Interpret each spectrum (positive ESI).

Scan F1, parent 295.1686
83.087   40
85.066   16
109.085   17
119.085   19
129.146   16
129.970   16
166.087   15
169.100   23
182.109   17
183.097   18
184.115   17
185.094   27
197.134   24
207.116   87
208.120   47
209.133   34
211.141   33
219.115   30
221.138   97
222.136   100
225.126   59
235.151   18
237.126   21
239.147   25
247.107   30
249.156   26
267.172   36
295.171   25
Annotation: Best ion formula, uncertain: C20H23O2+. It comes off at 9.9 min.

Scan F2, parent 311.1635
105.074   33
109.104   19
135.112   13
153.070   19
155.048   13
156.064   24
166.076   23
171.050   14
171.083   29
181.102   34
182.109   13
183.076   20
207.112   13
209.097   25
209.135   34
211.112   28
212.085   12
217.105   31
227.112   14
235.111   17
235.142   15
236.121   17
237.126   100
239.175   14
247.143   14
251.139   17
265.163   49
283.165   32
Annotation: Best ion formula, uncertain: C20H23O3+. Much of the strong signal is not assigned to this ion. It comes off at 13.4 min.

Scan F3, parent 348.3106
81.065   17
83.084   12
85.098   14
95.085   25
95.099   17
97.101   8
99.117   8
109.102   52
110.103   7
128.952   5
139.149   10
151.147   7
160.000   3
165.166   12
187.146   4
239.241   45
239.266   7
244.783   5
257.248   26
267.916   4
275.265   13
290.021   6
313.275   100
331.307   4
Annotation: Probably MG 16:0, C19H38O4, as [M+NH4]+. (p = 0.85). It comes off at 10.2 min.
Peak formulas, by exact mass: 313.275: C19H37O3+ (H2O + NH3 lost); 257.248: C16H33O2+ (C3H9NO2 lost); 187.146: C14H19+; 151.147: C11H19+; 139.149: C10H19+; 109.102: C8H13+; 99.117: C7H15+; 97.101: C7H13+; 95.085: C7H11+; 83.084: C6H11+

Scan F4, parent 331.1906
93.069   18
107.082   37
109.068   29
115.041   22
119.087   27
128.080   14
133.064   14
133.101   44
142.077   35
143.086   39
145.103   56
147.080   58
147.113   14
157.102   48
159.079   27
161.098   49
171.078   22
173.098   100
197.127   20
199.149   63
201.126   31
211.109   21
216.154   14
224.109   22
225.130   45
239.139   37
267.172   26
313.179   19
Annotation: Ion C20H27O4+, likely [M+H]+ of C20H26O4; structure open. Much of the strong signal is not assigned to this ion. It comes off at 10.7 min.

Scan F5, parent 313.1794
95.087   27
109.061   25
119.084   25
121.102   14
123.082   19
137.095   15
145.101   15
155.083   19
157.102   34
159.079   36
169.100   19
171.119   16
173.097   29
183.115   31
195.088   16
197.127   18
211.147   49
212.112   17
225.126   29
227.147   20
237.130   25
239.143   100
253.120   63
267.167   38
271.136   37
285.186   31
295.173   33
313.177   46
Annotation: Best ion formula, uncertain: C20H25O3+. (p = 0.90). It comes off at 8.8 min.
Peak formulas, by exact mass: 313.177: C20H25O3+ precursor; 285.186: C19H25O2+ (CO lost); 253.120: C17H17O2+ (C3H8O lost); 239.143: C17H19O+ (C3H6O2 lost); 225.126: C16H17O+ (C4H8O2 lost); 211.147: C16H19+; 183.115: C14H15+; 173.097: C12H13O+; 169.100: C13H13+; 159.079: C11H11O+; 157.102: C12H13+; 145.101: C11H13+; 137.095: C9H13O+; 121.102: C9H13+; 119.084: C9H11+; 95.087: C7H11+

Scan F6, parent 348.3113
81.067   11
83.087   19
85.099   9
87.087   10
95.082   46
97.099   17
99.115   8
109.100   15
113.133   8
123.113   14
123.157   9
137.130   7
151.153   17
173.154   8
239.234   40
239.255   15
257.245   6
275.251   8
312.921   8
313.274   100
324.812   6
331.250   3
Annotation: Composition C19H42NO4+; not identified further. Likely class: Glycerolipids. A better scan would help confirm this. (p = 0.92). It comes off at 10.2 min.
Peak formulas, by exact mass: 313.274: C19H37O3+ (H2O + NH3 lost); 257.245: C16H33O2+ (C3H9NO2 lost); 239.234: C16H31O+; 173.154: C10H21O2+; 113.133: C8H17+; 109.100: C8H13+; 99.115: C7H15+; 83.087: C6H11+

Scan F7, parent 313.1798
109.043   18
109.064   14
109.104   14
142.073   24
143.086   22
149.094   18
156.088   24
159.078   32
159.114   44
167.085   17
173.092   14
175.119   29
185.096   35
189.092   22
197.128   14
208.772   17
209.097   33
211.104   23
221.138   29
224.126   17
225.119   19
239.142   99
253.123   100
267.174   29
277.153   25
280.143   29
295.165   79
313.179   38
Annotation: Ion C20H25O3+, likely [M+H]+ of C20H24O3; structure open. (p = 0.75). It comes off at 8.8 min.
Peak formulas, by exact mass: 313.179: C20H25O3+ precursor; 267.174: C19H23O+ (CH2O2 lost); 253.123: C17H17O2+ (C3H8O lost); 239.142: C17H19O+ (C3H6O2 lost); 209.097: C15H13O+; 189.092: C12H13O2+; 185.096: C13H13O+; 167.085: C13H11+; 159.078: C11H11O+; 143.086: C11H11+; 109.064: C7H9O+

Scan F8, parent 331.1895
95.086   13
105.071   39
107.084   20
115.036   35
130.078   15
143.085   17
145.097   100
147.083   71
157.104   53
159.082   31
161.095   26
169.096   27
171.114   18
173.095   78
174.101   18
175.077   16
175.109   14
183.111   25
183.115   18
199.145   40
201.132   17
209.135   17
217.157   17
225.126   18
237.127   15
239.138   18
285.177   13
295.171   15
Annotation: Best ion formula, uncertain: C20H27O4+. Much of the strong signal is not assigned to this ion. It comes off at 9.7 min.

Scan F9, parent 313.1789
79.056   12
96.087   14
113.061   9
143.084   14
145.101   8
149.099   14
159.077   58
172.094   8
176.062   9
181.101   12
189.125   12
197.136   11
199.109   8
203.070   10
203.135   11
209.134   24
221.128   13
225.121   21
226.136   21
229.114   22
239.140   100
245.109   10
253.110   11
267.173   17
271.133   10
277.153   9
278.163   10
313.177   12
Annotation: Ion C20H25O3+, likely [M+H]+ of C20H24O3; structure open. (p = 0.81). It comes off at 10.0 min.
Structure candidates for C20H24O3 [M+H]+, most likely first: ethyl 2-[2-(2,5-dimethylphenyl)-3,6-dimethylphenoxy]acetate, CCOC(=O)COc1c(C)ccc(C)c1-c1cc(C)ccc1C (0.14); other (0.86)
Peak formulas, by exact mass: 313.177: C20H25O3+ precursor; 271.133: C17H19O3+ (C3H6 lost); 267.173: C19H23O+ (CH2O2 lost); 239.140: C17H19O+ (C3H6O2 lost); 209.134: C16H17+; 203.070: C12H11O3+; 199.109: C14H15O+; 189.125: C13H17O+; 181.101: C14H13+; 145.101: C11H13+; 143.084: C11H11+; 113.061: C6H9O2+; 79.056: C6H7+

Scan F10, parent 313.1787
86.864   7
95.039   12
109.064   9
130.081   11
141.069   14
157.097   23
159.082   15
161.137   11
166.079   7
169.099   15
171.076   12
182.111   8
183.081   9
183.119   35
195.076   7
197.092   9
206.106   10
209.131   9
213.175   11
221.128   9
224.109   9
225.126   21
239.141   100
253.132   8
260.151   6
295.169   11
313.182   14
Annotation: Ion C20H25O3+, likely [M+H]+ of C20H24O3; structure open. (p = 0.79). It comes off at 10.0 min.
Peak formulas, by exact mass: 313.182: C20H25O3+ precursor; 295.169: C20H23O2+ (H2O lost); 239.141: C17H19O+ (C3H6O2 lost); 225.126: C16H17O+ (C4H8O2 lost); 209.131: C16H17+; 183.081: C13H11O+; 169.099: C13H13+; 159.082: C11H11O+; 141.069: C11H9+; 109.064: C7H9O+

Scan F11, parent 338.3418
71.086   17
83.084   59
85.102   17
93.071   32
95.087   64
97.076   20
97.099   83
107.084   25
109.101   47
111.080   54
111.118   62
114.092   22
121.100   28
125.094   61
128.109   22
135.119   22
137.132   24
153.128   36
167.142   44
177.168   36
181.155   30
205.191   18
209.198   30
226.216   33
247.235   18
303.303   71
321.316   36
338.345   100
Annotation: Composition C22H44NO+; not identified further. Likely class: Fatty Acyls. (p = 1.00). It comes off at 14.2 min.
Peak formulas, by exact mass: 338.345: C22H44NO+ precursor; 321.316: C22H41O+ (NH3 lost); 303.303: C22H39+ (H2O + NH3 lost); 226.216: C14H28NO+; 167.142: C11H19O+; 153.128: C10H17O+; 137.132: C10H17+; 121.100: C9H13+; 114.092: C6H12NO+; 111.118: C8H15+; 111.080: C7H11O+; 109.101: C8H13+; 107.084: C8H11+; 95.087: C7H11+; 93.071: C7H9+; 85.102: C6H13+; 83.084: C6H11+; 71.086: C5H11+

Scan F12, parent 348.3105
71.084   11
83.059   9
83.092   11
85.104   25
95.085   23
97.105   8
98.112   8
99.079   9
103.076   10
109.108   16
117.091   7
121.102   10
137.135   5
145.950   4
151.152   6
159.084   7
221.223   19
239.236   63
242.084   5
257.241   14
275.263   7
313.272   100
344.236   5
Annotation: Probably MG 16:0, C19H38O4, as [M+NH4]+. (p = 0.84). It comes off at 10.2 min.
Peak formulas, by exact mass: 313.272: C19H37O3+ (H2O + NH3 lost); 239.236: C16H31O+; 121.102: C9H13+; 117.091: C6H13O2+; 103.076: C5H11O2+; 99.079: C6H11O+; 95.085: C7H11+; 71.084: C5H11+

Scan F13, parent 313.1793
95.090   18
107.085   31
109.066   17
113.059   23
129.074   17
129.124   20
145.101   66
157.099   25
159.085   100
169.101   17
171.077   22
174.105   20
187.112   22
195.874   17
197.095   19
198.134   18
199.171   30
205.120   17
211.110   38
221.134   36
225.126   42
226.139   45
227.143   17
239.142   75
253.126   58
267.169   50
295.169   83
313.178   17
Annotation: Composition C20H25O3+; not identified further. (p = 0.96). It comes off at 13.5 min.
Peak formulas, by exact mass: 313.178: C20H25O3+ precursor; 295.169: C20H23O2+ (H2O lost); 239.142: C17H19O+ (C3H6O2 lost); 225.126: C16H17O+ (C4H8O2 lost); 221.134: C17H17+ (C3H8O3 lost); 211.110: C15H15O+; 205.120: C13H17O2+; 197.095: C14H13O+; 187.112: C13H15O+; 169.101: C13H13+; 157.099: C12H13+; 145.101: C11H13+; 113.059: C6H9O2+; 109.066: C7H9O+; 107.085: C8H11+

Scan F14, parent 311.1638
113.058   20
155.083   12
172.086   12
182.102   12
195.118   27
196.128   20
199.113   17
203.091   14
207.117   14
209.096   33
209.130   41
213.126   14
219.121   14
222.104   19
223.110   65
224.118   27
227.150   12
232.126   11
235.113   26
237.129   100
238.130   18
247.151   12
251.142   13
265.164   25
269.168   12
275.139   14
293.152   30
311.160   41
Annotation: Best ion formula, uncertain: C20H23O3+. (p = 0.86). It comes off at 12.7 min.
Peak formulas, by exact mass: 311.160: C20H23O3+ precursor; 293.152: C20H21O2+ (H2O lost); 251.142: C18H19O+ (C2H4O2 lost); 237.129: C17H17O+ (C3H6O2 lost); 235.113: C17H15O+ (C3H8O2 lost); 223.110: C16H15O+ (C4H8O2 lost); 213.126: C15H17O+ (C5H6O2 lost); 209.130: C16H17+; 209.096: C15H13O+; 207.117: C16H15+; 199.113: C14H15O+; 195.118: C15H15+; 113.058: C6H9O2+

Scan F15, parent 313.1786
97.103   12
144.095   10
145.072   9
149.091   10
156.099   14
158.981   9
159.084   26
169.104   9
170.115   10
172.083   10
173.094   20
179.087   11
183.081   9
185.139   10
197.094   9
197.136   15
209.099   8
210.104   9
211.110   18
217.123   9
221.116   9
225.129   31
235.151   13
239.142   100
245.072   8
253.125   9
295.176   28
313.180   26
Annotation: Ion C20H25O3+, likely [M+H]+ of C20H24O3; structure open. (p = 0.76). It comes off at 10.1 min.
Peak formulas, by exact mass: 313.180: C20H25O3+ precursor; 239.142: C17H19O+ (C3H6O2 lost); 225.129: C16H17O+ (C4H8O2 lost); 221.116: C13H17O3+ (C7H8 lost); 217.123: C14H17O2+ (C6H8O lost); 211.110: C15H15O+; 197.094: C14H13O+; 183.081: C13H11O+; 179.087: C14H11+; 173.094: C12H13O+; 97.103: C7H13+

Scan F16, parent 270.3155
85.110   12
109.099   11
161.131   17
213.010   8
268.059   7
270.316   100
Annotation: Best ion formula, uncertain: C18H40N+. It comes off at 9.4 min.

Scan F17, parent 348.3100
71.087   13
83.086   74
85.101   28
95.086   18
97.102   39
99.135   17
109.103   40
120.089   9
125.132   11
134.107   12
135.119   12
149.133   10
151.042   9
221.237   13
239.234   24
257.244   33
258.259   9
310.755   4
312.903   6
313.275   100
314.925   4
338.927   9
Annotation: Probably MG 16:0, C19H38O4, as [M+NH4]+. (p = 0.84). It comes off at 10.3 min.
Peak formulas, by exact mass: 313.275: C19H37O3+ (H2O + NH3 lost); 257.244: C16H33O2+ (C3H9NO2 lost); 239.234: C16H31O+; 149.133: C11H17+; 125.132: C9H17+; 97.102: C7H13+; 95.086: C7H11+; 85.101: C6H13+; 83.086: C6H11+; 71.087: C5H11+

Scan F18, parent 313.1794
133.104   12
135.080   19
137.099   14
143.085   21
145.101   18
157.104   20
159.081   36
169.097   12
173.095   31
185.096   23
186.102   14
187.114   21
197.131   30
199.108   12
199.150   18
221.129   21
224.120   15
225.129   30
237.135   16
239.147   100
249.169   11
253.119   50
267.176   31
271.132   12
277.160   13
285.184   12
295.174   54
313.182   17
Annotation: Ion C20H25O3+, likely [M+H]+ of C20H24O3; structure open. (p = 0.70). It comes off at 8.8 min.
Peak formulas, by exact mass: 313.182: C20H25O3+ precursor; 285.184: C19H25O2+ (CO lost); 277.160: C20H21O+ (2 H2O lost); 271.132: C17H19O3+ (C3H6 lost); 267.176: C19H23O+ (CH2O2 lost); 253.119: C17H17O2+ (C3H8O lost); 225.129: C16H17O+ (C4H8O2 lost); 199.150: C15H19+; 197.131: C15H17+; 185.096: C13H13O+; 173.095: C12H13O+; 159.081: C11H11O+; 145.101: C11H13+; 143.085: C11H11+; 135.080: C9H11O+

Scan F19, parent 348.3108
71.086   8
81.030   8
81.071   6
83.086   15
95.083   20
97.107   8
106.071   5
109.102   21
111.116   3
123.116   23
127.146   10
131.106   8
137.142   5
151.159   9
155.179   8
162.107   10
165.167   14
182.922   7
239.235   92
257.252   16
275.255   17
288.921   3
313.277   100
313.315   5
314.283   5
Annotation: Composition C19H42NO4+; not identified further. Likely class: Glycerolipids. A better scan would help confirm this. (p = 0.92). It comes off at 10.2 min.
Peak formulas, by exact mass: 275.255: C16H35O3+ (C3H7NO lost); 239.235: C16H31O+; 155.179: C11H23+; 131.106: C7H15O2+; 123.116: C9H15+; 109.102: C8H13+; 83.086: C6H11+; 81.071: C6H9+; 71.086: C5H11+

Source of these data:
Sample origin: Euphorbia cyparissias
Mass spectrometer: Maxis II q-TOF
Preparation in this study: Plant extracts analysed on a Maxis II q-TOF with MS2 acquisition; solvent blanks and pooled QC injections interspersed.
Dataset: Various plant parts
